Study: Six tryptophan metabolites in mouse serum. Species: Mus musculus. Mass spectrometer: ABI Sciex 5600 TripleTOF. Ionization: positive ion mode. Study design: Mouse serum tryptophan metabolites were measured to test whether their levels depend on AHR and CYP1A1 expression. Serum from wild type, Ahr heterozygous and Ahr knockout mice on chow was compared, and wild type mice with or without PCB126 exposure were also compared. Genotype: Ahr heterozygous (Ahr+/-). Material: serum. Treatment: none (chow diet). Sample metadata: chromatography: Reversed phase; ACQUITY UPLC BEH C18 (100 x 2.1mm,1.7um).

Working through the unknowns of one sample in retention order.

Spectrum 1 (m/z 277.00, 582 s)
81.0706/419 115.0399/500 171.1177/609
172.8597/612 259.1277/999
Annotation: Reads as inorganic or metal-containing ion. A better scan would help confirm this.

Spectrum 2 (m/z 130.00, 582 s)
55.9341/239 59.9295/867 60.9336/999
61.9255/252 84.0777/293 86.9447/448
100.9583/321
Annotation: Reads as inorganic or metal-containing ion. A better scan would help confirm this.

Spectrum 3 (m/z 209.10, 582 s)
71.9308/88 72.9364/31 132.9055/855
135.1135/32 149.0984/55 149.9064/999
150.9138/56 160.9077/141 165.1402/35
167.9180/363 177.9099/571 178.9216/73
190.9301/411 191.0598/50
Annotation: Reads as inorganic or metal-containing ion.

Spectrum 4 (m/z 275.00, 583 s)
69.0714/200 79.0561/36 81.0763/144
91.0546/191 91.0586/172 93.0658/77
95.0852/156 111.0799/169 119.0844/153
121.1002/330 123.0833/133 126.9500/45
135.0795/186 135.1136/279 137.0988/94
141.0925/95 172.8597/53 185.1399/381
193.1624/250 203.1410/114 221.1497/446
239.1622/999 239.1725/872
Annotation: Unknown.

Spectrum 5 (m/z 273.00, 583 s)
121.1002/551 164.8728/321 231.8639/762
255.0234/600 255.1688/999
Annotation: Reads as inorganic or metal-containing ion. A better scan would help confirm this.

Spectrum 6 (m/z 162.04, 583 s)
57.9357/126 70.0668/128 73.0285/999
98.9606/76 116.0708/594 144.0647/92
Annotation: Low-mass fragments fit 73.0285 C3H5O2+.

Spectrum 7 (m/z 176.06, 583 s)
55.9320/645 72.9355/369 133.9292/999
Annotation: Reads as inorganic or metal-containing ion. A better scan would help confirm this.

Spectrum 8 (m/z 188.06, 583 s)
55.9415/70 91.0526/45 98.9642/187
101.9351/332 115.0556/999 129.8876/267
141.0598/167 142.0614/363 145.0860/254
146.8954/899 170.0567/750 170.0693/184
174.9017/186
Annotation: Reads as inorganic or metal-containing ion. A better scan would help confirm this.

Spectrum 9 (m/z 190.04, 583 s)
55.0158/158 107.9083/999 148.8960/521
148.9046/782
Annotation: Reads as inorganic or metal-containing ion. A better scan would help confirm this.

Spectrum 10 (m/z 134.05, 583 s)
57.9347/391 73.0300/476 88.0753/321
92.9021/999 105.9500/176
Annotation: Reads as inorganic or metal-containing ion. A better scan would help confirm this.

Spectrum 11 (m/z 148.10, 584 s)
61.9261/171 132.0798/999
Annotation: Reads as inorganic or metal-containing ion. A better scan would help confirm this.

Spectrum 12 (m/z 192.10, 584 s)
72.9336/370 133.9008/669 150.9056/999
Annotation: Reads as inorganic or metal-containing ion.

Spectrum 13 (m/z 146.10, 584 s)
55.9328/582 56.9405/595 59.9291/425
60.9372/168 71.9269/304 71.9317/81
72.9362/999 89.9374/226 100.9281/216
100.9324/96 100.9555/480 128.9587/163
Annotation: Reads as inorganic or metal-containing ion.

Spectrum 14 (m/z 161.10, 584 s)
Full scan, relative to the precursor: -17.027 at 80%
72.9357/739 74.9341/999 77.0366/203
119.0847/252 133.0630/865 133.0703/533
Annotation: Reads as inorganic or metal-containing ion. A better scan would help confirm this.

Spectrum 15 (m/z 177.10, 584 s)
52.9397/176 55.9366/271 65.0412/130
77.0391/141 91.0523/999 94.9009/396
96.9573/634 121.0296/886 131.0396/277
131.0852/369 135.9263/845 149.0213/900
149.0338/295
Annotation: Reads as inorganic or metal-containing ion. A better scan would help confirm this.

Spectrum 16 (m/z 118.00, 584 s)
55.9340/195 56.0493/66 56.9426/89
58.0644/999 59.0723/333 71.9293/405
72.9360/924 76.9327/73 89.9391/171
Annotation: Reads as inorganic or metal-containing ion.

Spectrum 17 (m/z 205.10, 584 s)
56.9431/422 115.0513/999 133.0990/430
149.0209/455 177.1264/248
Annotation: Reads as inorganic or metal-containing ion. A better scan would help confirm this.

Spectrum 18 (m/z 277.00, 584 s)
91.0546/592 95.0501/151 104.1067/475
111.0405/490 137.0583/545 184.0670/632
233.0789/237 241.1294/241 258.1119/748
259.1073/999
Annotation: Reads as inorganic or metal-containing ion. A better scan would help confirm this.

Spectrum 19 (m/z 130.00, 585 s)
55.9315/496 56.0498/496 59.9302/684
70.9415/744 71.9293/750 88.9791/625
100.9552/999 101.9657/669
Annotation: Reads as inorganic or metal-containing ion.
